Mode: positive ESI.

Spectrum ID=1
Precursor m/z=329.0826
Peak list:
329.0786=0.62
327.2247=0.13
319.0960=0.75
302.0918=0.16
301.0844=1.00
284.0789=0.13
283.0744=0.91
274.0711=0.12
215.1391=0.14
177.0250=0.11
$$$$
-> Tentative composition C21H13O4+. Another ion of the same compound would help confirm this. Confidence 0.65. tR 216 s.
Peak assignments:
329.0786: C21H13O4+ precursor
301.0844: C20H13O3+ loss of CO
283.0744: C20H11O2+ loss of CH2O2

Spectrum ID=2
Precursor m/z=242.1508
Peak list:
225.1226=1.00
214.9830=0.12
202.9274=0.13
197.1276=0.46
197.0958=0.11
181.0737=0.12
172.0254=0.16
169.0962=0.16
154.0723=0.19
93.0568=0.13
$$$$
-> Precursor loses NH3 to 225.1226, CH3NO to 197.1276. Candidate ion formulas, none certain: C11H20N3O3+, score 0.83. Top candidate: [M+H]+ of C11H19N3O3. Under C11H20N3O3+: peaks explained: 225.1226 C11H17N2O3+, 197.1276 C10H17N2O2+, 169.0962 C8H13N2O2+. tR 86 s.

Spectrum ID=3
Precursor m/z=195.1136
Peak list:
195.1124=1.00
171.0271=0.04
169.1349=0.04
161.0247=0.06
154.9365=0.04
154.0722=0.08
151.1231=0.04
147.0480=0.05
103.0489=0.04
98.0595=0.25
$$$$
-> Tentative composition C10H15N2O2+. A better scan would help confirm this. tR 57 s.

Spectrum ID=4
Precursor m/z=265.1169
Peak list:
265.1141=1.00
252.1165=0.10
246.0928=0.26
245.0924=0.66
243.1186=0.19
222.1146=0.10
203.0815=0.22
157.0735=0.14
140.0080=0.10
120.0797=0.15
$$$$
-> Ion formula C11H18N2NaO4+; adduct and structure open. Another ion of the same compound would help confirm this. tR 146 s.

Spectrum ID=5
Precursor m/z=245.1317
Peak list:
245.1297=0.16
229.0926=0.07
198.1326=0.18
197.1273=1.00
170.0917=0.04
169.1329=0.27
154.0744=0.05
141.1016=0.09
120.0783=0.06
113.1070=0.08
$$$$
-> Tentative composition C14H17N2O2+. A better scan would help confirm this. tR 249 s.

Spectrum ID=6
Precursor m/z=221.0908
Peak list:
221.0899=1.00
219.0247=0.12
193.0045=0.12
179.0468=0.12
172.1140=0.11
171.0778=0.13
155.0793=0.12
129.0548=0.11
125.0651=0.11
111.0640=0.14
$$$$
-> Tentative composition C9H14N2NaO3+. Another ion of the same compound would help confirm this. tR 33 s.

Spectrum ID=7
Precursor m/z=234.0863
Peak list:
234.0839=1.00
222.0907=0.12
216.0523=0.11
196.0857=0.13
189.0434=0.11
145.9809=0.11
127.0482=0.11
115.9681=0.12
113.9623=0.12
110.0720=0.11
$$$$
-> Tentative composition C9H13N3NaO3+. Another ion of the same compound would help confirm this. tR 28 s.

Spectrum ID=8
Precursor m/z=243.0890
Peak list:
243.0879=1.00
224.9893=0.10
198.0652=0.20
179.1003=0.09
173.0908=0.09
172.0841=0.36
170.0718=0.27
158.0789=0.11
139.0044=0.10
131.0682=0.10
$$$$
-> Tentative composition C12H11N4O2+. tR 259 s.

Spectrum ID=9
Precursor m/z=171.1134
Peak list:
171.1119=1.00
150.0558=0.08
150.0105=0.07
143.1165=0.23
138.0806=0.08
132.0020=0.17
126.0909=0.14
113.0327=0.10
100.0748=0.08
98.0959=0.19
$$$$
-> Likely formula C8H14N2O2 ([M+H]+, ion C8H15N2O2+). tR 60 s.

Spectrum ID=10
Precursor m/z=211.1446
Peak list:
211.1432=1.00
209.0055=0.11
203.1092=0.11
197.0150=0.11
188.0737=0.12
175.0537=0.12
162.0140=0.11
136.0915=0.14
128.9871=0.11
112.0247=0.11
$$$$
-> Tentative composition C11H19N2O2+. A better scan would help confirm this. Much of the strong signal is not assigned to this ion. tR 249 s.

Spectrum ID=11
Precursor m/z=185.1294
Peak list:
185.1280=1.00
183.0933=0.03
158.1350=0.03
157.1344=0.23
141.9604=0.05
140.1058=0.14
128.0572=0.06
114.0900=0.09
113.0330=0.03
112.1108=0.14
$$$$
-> Likely formula C9H16N2O2 ([M+H]+, ion C9H17N2O2+). Confidence 0.78. tR 146 s.
Peak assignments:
185.1280: C9H17N2O2+ precursor
157.1344: C8H17N2O+ loss of CO
140.1058: C8H14NO+ loss of CH3NO
114.0900: C6H12NO+ loss of C3H5NO
113.0330: C4H5N2O2+ loss of C5H12
112.1108: C7H14N+ loss of C2H3NO2
Structure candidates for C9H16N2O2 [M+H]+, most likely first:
3-methyl-6-(2-methylpropyl)piperazine-2,5-dione, CC(C)CC1NC(=O)C(C)NC1=O 0.13
3-[(2S)-Butan-2-yl]-6-methylpiperazine-2,5-dione, CCC(C)C1NC(=O)C(C)NC1=O 0.06
O=CNCC1CN2CCCC2CO1 0.06
something else 0.75

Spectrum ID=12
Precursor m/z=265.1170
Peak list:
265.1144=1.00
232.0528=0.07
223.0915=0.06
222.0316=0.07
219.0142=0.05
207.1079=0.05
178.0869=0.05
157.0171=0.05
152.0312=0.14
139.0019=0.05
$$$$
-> Tentative composition C11H18N2NaO4+. Another ion of the same compound would help confirm this. tR 176 s.

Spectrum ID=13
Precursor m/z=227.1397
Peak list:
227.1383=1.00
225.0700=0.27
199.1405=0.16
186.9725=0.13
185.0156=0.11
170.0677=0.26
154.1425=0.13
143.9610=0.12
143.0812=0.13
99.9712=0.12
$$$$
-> Ion formula C11H19N2O3+; adduct and structure open. A better scan would help confirm this. tR 131 s.

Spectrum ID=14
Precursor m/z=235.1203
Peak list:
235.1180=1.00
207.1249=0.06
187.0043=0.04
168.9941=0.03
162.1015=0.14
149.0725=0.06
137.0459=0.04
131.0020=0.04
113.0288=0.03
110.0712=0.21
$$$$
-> [M+H]+ of C11H14N4O2; best candidate, uncertain: Cyclo(his-pro), O=C1C(Cc2cnc[nH]2)N=C(O)C2CCCN12. Confidence 0.62. tR 18 s.
Peak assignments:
235.1180: C11H15N4O2+ precursor
207.1249: C10H15N4O+ loss of CO
162.1015: C9H12N3+ loss of C2H3NO2
149.0725: C8H9N2O+ loss of C3H6N2O
137.0459: C5H5N4O+ loss of C6H10O
110.0712: C5H8N3+
Structure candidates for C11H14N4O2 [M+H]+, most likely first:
Cyclo(his-pro), O=C1C(Cc2cnc[nH]2)N=C(O)C2CCCN12 0.62
something else 0.38

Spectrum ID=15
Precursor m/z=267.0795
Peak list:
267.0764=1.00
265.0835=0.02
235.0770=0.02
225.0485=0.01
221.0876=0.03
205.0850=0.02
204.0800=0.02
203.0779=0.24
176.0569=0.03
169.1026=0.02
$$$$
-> Tentative composition C10H16N2NaO3S+. A better scan would help confirm this. Confidence 0.65. tR 37 s.
Peak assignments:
267.0764: C10H16N2NaO3S+ precursor
221.0876: C9H14N2NaO3+ loss of CH2S
203.0779: C9H12N2NaO2+ loss of CH4OS
Structure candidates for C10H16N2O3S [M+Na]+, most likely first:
Cyclo(L-Pro-OMet), C[S+]([O-])CCC1NC(=O)C2CCCN2C1=O 0.22
something else 0.78

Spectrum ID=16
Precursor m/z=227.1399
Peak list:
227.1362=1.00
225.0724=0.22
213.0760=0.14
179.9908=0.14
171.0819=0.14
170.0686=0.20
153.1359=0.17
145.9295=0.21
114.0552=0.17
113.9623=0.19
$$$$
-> Ion formula C11H19N2O3+; adduct and structure open. A better scan would help confirm this. Much of the strong signal is not assigned to this ion. tR 132 s.

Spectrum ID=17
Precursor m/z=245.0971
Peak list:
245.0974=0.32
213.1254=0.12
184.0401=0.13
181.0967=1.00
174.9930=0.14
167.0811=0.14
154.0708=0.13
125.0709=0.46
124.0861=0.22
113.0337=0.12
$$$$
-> Likely formula C10H16N2O3S ([M+H]+, ion C10H17N2O3S+). A better scan would help confirm this. Confidence 0.75. tR 34 s.
Peak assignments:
245.0974: C10H17N2O3S+ precursor
213.1254: C10H17N2O3+ loss of S
184.0401: C8H10NO2S+ loss of C2H7NO
181.0967: C9H13N2O2+ loss of CH4OS
167.0811: C8H11N2O2+ loss of C2H6OS
125.0709: C6H9N2O+
113.0337: C4H5N2O2+
Structure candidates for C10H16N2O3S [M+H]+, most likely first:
Cyclo(L-Pro-OMet), C[S+]([O-])CCC1NC(=O)C2CCCN2C1=O 0.15
something else 0.85

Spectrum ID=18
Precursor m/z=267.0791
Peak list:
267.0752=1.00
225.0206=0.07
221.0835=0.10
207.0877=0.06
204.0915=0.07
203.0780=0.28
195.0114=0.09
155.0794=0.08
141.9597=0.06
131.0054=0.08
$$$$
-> Tentative composition C10H16N2NaO3S+. A better scan would help confirm this. Confidence 0.63. tR 30 s.
Peak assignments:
267.0752: C10H16N2NaO3S+ precursor
203.0780: C9H12N2NaO2+ loss of CH4OS
141.9597: C4NO3S+
Structure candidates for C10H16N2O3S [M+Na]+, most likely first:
Cyclo(L-Pro-OMet), C[S+]([O-])CCC1NC(=O)C2CCCN2C1=O 0.22
something else 0.78

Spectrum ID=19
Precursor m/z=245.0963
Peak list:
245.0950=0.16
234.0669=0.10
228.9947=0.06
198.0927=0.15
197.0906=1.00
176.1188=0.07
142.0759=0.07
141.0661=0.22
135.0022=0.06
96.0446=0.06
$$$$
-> Tentatively CSCCC1NC(=O)C2CC(O)CN2C1=O or a related isomer (C10H16N2O3S, [M+H]+). A better scan would help confirm this. Confidence 0.55. tR 73 s.
Peak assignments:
245.0950: C10H17N2O3S+ precursor
197.0906: C9H13N2O3+ loss of CH4S
141.0661: C6H9N2O2+
96.0446: C5H6NO+
Structure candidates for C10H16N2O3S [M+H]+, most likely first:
CSCCC1NC(=O)C2CC(O)CN2C1=O 0.55
something else 0.45

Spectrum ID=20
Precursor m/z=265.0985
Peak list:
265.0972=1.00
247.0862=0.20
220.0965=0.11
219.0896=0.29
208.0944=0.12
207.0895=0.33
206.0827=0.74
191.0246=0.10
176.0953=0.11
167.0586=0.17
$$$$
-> Tentative composition C16H13N2O2+. Confidence 0.85. tR 253 s.
Peak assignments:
265.0972: C16H13N2O2+ precursor
247.0862: C16H11N2O+ loss of H2O
219.0896: C15H11N2+ loss of CH2O2
207.0895: C14H11N2+ loss of C2H2O2
167.0586: C11H7N2+ loss of C5H6O2
Structure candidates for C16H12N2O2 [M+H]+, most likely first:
Perlolyrine, OCc1ccc(-c2nccc3c2[nH]c2ccccc23)o1 0.46
OCc1ccc(-c2nccc3[nH]c4ccccc4c23)o1 0.09
[2-(9H-pyrido[3,4-b]indol-1-yl)furan-3-yl]methanol, OCc1ccoc1-c1nccc2c1[nH]c1ccccc12 0.03
something else 0.42

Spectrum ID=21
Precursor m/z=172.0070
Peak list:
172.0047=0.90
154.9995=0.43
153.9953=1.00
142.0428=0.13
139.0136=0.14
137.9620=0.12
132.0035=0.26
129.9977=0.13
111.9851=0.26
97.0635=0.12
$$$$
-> Tentative composition C6H6NO3S+. A better scan would help confirm this. tR 111 s.

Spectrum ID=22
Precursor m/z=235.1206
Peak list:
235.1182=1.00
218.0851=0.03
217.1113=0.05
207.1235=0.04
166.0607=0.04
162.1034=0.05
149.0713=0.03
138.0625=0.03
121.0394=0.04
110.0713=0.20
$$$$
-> [M+H]+ of C11H14N4O2; best candidate, uncertain: Cyclo(his-pro), O=C1C(Cc2cnc[nH]2)N=C(O)C2CCCN12. Confidence 0.56. tR 24 s.
Peak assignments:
235.1182: C11H15N4O2+ precursor
207.1235: C10H15N4O+ loss of CO
166.0607: C7H8N3O2+ loss of C4H7N
149.0713: C8H9N2O+ loss of C3H6N2O
121.0394: C6H5N2O+
110.0713: C5H8N3+
Structure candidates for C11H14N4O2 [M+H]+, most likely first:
Cyclo(his-pro), O=C1C(Cc2cnc[nH]2)N=C(O)C2CCCN12 0.56
something else 0.44

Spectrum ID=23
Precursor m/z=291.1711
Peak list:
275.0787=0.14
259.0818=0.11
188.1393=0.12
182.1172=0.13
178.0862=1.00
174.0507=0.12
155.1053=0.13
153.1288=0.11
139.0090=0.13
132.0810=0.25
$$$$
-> Fragments with one fitting formula: 153.1288 C10H17O+. Candidate ion formulas, none certain: C16H23N2O3+, score 0.18. tR 268 s.

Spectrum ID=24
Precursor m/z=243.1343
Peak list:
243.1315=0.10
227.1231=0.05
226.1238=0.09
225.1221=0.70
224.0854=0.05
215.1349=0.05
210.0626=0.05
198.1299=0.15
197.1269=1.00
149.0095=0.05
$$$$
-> Likely formula C11H18N2O4 ([M+H]+, ion C11H19N2O4+). Confidence 0.79. tR 151 s.
Peak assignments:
243.1315: C11H19N2O4+ precursor
225.1221: C11H17N2O3+ loss of H2O
197.1269: C10H17N2O2+ loss of CH2O2

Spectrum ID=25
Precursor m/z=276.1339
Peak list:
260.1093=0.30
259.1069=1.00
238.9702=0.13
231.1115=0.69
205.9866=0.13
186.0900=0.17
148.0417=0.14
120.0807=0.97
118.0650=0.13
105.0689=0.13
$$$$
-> Tentatively Cyclo(S-Phe-S-Gln), NC(=O)CCC1NC(=O)C(Cc2ccccc2)NC1=O or a related isomer (C14H17N3O3, [M+H]+). Class: Carboxylic acids and derivatives. A better scan would help confirm this. Confidence 0.58. tR 92 s.
Peak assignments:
259.1069: C14H15N2O3+ loss of NH3
231.1115: C13H15N2O2+ loss of CH3NO
186.0900: C12H12NO+ loss of C2H6N2O2
120.0807: C8H10N+
118.0650: C8H8N+
105.0689: C8H9+
Structure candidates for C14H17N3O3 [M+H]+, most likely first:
Cyclo(S-Phe-S-Gln), NC(=O)CCC1NC(=O)C(Cc2ccccc2)NC1=O 0.58
something else 0.42

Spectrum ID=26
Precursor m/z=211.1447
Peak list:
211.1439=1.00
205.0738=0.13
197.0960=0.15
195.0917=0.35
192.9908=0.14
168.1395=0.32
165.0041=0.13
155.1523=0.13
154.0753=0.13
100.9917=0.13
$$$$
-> Tentative composition C11H19N2O2+. A better scan would help confirm this. Much of the strong signal is not assigned to this ion. tR 243 s.

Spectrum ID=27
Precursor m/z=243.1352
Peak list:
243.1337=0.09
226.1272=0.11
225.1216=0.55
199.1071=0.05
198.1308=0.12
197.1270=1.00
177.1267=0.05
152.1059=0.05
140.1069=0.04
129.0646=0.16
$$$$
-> Likely formula C11H18N2O4 ([M+H]+, ion C11H19N2O4+). Confidence 0.80. tR 146 s.
Peak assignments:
243.1337: C11H19N2O4+ precursor
225.1216: C11H17N2O3+ loss of H2O
199.1071: C9H15N2O3+ loss of C2H4O
197.1270: C10H17N2O2+ loss of CH2O2
152.1059: C9H14NO+ loss of C2H5NO3
140.1069: C8H14NO+
129.0646: C5H9N2O2+

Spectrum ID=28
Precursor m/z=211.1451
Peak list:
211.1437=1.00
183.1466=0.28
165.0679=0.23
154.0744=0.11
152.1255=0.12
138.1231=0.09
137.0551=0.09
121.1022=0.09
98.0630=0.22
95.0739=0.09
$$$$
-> Tentatively Cyclo(proline-leucine), CC(C)CC1NC(=O)C2CCCN2C1=O or a related isomer (C11H18N2O2, [M+H]+). tR 217 s.

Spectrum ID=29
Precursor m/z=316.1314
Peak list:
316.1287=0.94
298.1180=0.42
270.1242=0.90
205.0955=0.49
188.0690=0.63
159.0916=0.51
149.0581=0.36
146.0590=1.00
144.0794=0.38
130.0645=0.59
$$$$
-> Tentatively PyroGlu-Trp, O=C1CCC(C(=O)NC(Cc2c[nH]c3ccccc23)C(=O)O)N1 or a related isomer (C16H17N3O4, [M+H]+). Confidence 0.64. tR 221 s.
Peak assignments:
316.1287: C16H18N3O4+ precursor
298.1180: C16H16N3O3+ loss of H2O
270.1242: C15H16N3O2+ loss of CH2O2
205.0955: C11H13N2O2+
188.0690: C11H10NO2+
159.0916: C10H11N2+
146.0590: C9H8NO+
144.0794: C10H10N+
130.0645: C9H8N+
Structure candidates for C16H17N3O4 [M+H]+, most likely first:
PyroGlu-Trp, O=C1CCC(C(=O)NC(Cc2c[nH]c3ccccc23)C(=O)O)N1 0.64
something else 0.36

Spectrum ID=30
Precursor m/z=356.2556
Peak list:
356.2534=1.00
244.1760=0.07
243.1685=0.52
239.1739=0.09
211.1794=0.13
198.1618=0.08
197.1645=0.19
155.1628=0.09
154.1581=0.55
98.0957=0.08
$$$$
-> Candidate ion formulas, none certain: C18H34N3O4+, score 0.81. Top candidate: [M+H]+ of C18H33N3O4. Under C18H34N3O4+: peaks explained: 243.1685 C12H23N2O3+, 239.1739 C13H23N2O2+, 211.1794 C12H23N2O+, 197.1645 C11H21N2O+, 154.1581 C10H20N+, 98.0957 C6H12N+. tR 263 s.

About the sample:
Source given for the study: mixed oral bacterial isolates
Mass spectrometer: maXis
Material: biofilm extract
Dataset: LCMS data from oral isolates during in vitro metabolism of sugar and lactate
